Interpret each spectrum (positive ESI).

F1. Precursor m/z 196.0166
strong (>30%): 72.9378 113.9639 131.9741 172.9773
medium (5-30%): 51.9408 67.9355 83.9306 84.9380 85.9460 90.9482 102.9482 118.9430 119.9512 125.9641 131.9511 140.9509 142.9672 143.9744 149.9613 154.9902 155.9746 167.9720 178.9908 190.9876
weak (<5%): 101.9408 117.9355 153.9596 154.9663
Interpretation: Likely inorganic or metal-containing ion. Eluted at 7.0 min.

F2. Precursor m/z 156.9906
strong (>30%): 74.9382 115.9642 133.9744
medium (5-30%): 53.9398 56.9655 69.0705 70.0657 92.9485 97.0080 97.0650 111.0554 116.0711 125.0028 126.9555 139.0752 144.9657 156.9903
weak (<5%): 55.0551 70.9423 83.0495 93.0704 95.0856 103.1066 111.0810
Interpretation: Likely inorganic or metal-containing ion. Eluted at 7.0 min.

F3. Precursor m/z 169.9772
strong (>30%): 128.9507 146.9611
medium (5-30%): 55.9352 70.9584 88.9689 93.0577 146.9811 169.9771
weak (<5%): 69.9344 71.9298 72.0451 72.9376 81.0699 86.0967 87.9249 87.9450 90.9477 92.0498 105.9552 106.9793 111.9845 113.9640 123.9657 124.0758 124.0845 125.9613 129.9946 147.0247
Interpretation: Likely inorganic or metal-containing ion. Eluted at 7.0 min.

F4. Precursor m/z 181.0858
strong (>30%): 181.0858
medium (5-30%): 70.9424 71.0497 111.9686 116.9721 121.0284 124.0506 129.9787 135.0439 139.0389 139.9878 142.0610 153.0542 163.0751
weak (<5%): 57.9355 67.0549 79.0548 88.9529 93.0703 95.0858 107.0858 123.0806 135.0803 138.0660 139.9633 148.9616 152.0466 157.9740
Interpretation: Composition C10H13O3+; not identified further. Eluted at 7.0 min.
Possible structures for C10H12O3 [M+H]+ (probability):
  0.11 1-(2,4-Dihydroxyphenyl)-1-butanone, CCCC(=O)c1ccc(O)cc1O
  0.89 none of these
Fragment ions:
  181.0858 precursor
  163.0751 C10H11O2+ (loss of H2O)
  153.0542 C8H9O3+ (loss of C2H4)
  152.0466 C8H8O3+•
  139.0389 C7H7O3+ (loss of C3H6)
  135.0803 C9H11O+ (loss of CH2O2)
  135.0439 C8H7O2+ (loss of C2H6O)
  123.0806 C8H11O+ (loss of C2H2O2)
  121.0284 C7H5O2+ (loss of C3H8O)
  107.0858 C8H11+ (loss of C2H2O3)
  95.0858 C7H11+ (loss of C3H2O3)
  93.0703 C7H9+ (loss of C3H4O3)
  79.0548 C6H7+ (loss of C4H6O3)
  71.0497 C4H7O+ (loss of C6H6O2)
  67.0549 C5H7+ (loss of C5H6O3)

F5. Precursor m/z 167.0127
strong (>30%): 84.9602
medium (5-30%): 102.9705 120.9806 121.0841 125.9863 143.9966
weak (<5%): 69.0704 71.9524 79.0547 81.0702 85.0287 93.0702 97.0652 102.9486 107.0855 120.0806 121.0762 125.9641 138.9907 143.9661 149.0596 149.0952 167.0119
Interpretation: Likely inorganic or metal-containing ion. Eluted at 7.0 min.

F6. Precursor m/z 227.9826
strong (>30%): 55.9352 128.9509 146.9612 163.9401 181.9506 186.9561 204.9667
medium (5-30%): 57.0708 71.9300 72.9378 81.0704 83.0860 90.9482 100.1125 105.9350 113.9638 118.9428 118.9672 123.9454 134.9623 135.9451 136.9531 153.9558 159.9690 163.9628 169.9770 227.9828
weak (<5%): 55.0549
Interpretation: Likely inorganic or metal-containing ion. Eluted at 7.0 min.

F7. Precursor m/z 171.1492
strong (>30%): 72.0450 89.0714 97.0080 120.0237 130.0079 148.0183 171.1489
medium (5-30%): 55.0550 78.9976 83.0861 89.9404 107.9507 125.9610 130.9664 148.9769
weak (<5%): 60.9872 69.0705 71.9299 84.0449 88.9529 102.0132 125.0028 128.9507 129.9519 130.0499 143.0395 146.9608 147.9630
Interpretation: Ion C9H19N2O+, likely [M+H]+ of C9H18N2O; structure open. Much of the strong signal is not assigned to this ion. Eluted at 7.0 min.

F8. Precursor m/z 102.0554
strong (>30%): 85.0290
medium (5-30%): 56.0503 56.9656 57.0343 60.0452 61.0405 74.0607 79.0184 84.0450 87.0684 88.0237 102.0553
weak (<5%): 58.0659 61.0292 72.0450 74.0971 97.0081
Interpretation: Ion C4H8NO2+, likely [M+H]+ of C4H7NO2; structure open. Eluted at 7.0 min.
Possible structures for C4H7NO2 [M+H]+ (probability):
  0.27 Acetoacetamide, CC(=O)CC(N)=O
  0.73 none of these
Fragment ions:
  102.0553 precursor
  85.0290 C4H5O2+ (loss of NH3)
  84.0450 C4H6NO+ (loss of H2O)
  74.0607 C3H8NO+ (loss of CO)
  60.0452 C2H6NO+ (loss of C2H2O)
  57.0343 C3H5O+ (loss of CH3NO)
  56.0503 C3H6N+ (loss of CH2O2)

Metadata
Species: Homo sapiens
Study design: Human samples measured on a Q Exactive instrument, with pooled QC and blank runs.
Method: Q Exactive
Title: data grenoble-08-06-2020-blabla
Repository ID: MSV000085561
